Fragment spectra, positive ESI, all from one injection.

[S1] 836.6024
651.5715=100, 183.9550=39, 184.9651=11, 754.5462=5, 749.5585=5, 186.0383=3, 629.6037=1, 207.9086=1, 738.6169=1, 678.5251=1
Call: Best ion formula, uncertain: C48H85NO8P+. What was isolated is the M+2 isotope of that ion. RT 53.9 min.

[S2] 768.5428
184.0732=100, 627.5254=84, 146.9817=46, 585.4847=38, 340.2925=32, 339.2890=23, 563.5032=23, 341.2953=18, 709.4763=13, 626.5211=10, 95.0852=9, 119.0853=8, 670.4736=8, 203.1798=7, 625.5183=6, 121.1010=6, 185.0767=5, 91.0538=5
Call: Precursor loses C2H8NO4P to 627.5254. Low-mass fragments fit 121.1010 C9H13+, 119.0853 C9H11+, 95.0852 C7H11+. No confident formula. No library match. RT 54.1 min.

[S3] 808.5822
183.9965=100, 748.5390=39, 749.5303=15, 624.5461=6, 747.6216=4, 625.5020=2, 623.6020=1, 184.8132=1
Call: Best ion formula, uncertain: C46H83NO8P+. This scan alone may not settle the call. RT 54.2 min.

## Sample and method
Sample origin: Homo sapiens
MS platform: LTQ Orbitrap Velos
Time: 0 hours
Method: lipidomics, positive mode
Material: Calu-3 2B4 cells
Treatment: MERS-CoV delta35 mutant infection
Data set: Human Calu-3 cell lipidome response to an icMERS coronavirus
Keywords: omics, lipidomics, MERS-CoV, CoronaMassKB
